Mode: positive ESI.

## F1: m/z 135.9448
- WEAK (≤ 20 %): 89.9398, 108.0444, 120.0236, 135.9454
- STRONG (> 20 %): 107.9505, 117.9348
Likely inorganic or metal-containing ion. Eluted at 14.3 min.

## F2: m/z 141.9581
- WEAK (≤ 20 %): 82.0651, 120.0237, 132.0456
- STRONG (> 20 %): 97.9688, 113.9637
Likely inorganic or metal-containing ion. Eluted at 13.9 min.

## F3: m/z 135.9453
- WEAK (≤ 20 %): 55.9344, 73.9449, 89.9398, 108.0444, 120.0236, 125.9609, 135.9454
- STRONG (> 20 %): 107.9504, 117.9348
Likely inorganic or metal-containing ion. Eluted at 13.2 min.

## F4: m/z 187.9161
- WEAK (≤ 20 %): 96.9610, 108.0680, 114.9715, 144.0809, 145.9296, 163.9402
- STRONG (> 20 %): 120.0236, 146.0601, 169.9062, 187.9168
Likely inorganic or metal-containing ion. Eluted at 13.5 min.

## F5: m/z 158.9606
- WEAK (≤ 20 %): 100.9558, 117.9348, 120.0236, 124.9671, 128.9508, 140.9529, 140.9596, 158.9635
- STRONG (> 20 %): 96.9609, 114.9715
Likely inorganic or metal-containing ion. Eluted at 13.8 min.

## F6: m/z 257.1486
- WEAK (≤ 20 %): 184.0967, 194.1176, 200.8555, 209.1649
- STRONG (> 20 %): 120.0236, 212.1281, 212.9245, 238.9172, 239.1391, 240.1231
Best ion formula, uncertain: C12H21N2O4+. Eluted at 14.5 min.
Peak assignments: 240.1231 C12H18NO4+; 239.1391 C12H19N2O3+; 212.1281 C11H18NO3+; 194.1176 C11H16NO2+; 184.0967 C9H14NO3+

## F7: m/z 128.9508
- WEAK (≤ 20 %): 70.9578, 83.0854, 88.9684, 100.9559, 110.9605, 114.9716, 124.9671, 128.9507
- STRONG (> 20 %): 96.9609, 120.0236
Likely inorganic or metal-containing ion. Eluted at 13.0 min.

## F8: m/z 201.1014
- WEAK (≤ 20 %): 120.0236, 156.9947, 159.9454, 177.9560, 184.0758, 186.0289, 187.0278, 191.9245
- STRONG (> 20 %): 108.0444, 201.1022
Tentatively 4,4`-Oxydianiline, Nc1ccc(Oc2ccc(N)cc2)cc1 or a related isomer (C12H12N2O, [M+H]+). A better scan would help confirm this. Eluted at 13.4 min.
Peak assignments: 201.1022 precursor; 184.0758 C12H10NO+; 108.0444 C6H6NO+
Possible structures for C12H12N2O [M+H]+ (probability): 4,4`-Oxydianiline, Nc1ccc(Oc2ccc(N)cc2)cc1 (0.36); other (0.64)

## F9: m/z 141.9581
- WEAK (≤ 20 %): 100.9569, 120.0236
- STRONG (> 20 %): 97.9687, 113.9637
Likely inorganic or metal-containing ion. Eluted at 13.3 min.

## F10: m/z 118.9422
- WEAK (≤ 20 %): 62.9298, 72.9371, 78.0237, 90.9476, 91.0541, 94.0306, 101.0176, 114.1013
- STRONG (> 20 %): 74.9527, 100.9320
Likely inorganic or metal-containing ion. Eluted at 13.5 min.

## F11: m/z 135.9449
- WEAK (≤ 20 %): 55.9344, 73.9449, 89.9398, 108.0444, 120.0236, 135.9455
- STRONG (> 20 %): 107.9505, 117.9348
Likely inorganic or metal-containing ion. Eluted at 13.8 min.

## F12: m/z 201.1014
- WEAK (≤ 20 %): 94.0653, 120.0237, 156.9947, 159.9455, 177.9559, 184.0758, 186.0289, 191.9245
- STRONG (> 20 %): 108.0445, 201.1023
Tentatively 4,4`-Oxydianiline, Nc1ccc(Oc2ccc(N)cc2)cc1 or a related isomer (C12H12N2O, [M+H]+). A better scan would help confirm this. Eluted at 13.9 min.
Peak assignments: 201.1023 precursor; 184.0758 C12H10NO+; 108.0445 C6H6NO+
Possible structures for C12H12N2O [M+H]+ (probability): 4,4`-Oxydianiline, Nc1ccc(Oc2ccc(N)cc2)cc1 (0.40); other (0.60)

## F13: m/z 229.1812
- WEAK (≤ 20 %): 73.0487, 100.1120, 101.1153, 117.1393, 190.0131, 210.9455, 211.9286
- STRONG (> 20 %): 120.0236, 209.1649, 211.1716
Losses from the precursor: H2O to 211.1716. Eluted at 14.3 min.

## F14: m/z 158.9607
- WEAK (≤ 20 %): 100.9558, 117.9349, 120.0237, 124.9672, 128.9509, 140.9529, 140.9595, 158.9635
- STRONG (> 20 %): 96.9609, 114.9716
Likely inorganic or metal-containing ion. Eluted at 13.3 min.

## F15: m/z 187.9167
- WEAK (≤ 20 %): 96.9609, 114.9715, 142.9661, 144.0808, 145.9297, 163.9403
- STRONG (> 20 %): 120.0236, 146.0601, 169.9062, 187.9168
Likely inorganic or metal-containing ion. Eluted at 12.9 min.

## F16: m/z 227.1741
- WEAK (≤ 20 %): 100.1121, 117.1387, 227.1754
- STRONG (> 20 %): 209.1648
C12H23N2O2+; most likely C12H22N2O2 as [M+H]+. No structure assigned. Eluted at 14.0 min.
Peak assignments: 227.1754 precursor; 209.1648 C12H21N2O+; 100.1121 C6H14N+
Possible structures for C12H22N2O2 [M+H]+ (probability): 1,8-diazacyclotetradecane-2,7-dione, O=C1CCCCC(=O)NCCCCCCN1 (0.12); other (0.88)

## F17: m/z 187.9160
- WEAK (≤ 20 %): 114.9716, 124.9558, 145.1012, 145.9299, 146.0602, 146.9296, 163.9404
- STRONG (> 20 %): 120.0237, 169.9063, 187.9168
Likely inorganic or metal-containing ion. Eluted at 14.4 min.

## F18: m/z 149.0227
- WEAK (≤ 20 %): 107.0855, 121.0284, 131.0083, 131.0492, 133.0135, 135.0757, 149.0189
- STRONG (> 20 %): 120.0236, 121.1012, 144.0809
Best ion formula, uncertain: C8H5O3+. This spectrum alone may not be enough to confirm it. Much of the strong signal is not assigned to this ion. Eluted at 14.0 min.

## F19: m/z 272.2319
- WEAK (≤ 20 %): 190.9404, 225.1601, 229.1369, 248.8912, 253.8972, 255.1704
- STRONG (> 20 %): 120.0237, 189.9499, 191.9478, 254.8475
Likely inorganic or metal-containing ion. A better scan would help confirm this. Eluted at 14.2 min.

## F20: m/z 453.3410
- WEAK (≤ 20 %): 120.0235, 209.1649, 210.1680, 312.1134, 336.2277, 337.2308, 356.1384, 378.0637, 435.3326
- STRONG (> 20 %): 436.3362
Best ion formula, uncertain: C24H45N4O4+. A better scan would help confirm this. Much of the strong signal is not assigned to this ion. Eluted at 14.0 min.

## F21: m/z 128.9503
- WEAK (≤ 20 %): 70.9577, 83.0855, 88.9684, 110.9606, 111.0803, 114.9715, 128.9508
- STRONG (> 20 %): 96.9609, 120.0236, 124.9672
Likely inorganic or metal-containing ion. Eluted at 13.6 min.

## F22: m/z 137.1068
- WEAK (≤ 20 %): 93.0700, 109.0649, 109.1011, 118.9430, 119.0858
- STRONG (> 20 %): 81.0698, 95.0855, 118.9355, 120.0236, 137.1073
Best ion formula, uncertain: C8H13N2+. Eluted at 14.1 min.

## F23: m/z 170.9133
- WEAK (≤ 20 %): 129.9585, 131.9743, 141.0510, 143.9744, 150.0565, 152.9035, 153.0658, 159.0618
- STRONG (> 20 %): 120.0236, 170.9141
Likely inorganic or metal-containing ion. A better scan would help confirm this. Eluted at 13.1 min.

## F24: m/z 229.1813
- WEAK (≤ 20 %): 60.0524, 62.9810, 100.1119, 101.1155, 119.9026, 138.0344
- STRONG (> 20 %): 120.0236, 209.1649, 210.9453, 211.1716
Losses from the precursor: H2O to 211.1716. Eluted at 13.9 min.

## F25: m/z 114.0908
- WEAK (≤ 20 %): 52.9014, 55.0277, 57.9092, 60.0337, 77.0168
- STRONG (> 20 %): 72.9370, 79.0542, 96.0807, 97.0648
C6H12NO+; most likely C6H11NO as [M+H]+. No structure assigned. Eluted at 13.8 min.
Peak assignments: 97.0648 C6H9O+; 96.0807 C6H10N+; 79.0542 C6H7+
Possible structures for C6H11NO [M+H]+ (probability): Caprolactam, OC1=NCCCCC1 (0.29); Cyclohexanone oxime, ON=C1CCCCC1 (0.05); 4-iminocyclohexan-1-ol, N=C1CCC(O)CC1 (0.04); other (0.62)

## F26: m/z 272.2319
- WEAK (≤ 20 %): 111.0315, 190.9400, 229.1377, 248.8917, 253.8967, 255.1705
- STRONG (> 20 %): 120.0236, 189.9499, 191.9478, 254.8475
Likely inorganic or metal-containing ion. A better scan would help confirm this. Eluted at 13.7 min.

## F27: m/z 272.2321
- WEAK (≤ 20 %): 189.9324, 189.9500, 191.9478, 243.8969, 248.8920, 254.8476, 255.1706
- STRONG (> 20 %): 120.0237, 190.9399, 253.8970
Best ion formula, uncertain: C14H30N3O2+. This spectrum alone may not be enough to confirm it. Much of the strong signal is not assigned to this ion. Eluted at 13.2 min.

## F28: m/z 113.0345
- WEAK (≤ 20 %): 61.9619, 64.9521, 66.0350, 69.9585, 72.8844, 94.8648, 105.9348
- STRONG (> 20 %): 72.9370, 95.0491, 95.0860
Unknown. Eluted at 13.2 min.

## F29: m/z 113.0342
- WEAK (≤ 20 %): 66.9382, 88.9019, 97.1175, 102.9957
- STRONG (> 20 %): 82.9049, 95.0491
C4H5N2O2+; most likely C4H4N2O2 as [M+H]+. No structure assigned. Much of the strong signal is not assigned to this ion. Eluted at 14.5 min.

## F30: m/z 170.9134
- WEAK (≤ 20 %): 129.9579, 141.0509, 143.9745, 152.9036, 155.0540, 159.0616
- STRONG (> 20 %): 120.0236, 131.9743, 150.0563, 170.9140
Likely inorganic or metal-containing ion. A better scan would help confirm this. Eluted at 13.7 min.

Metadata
Source given for the study: environmental samples
Mass spectrometer: LTQ Orbitrap Velos Pro
Run details: material: stream water; treatment: DBNPA biocide; setting: Alex Branch stream; health: hydraulic fracturing impacted; microcosm type: biotic; time: day 0
Title: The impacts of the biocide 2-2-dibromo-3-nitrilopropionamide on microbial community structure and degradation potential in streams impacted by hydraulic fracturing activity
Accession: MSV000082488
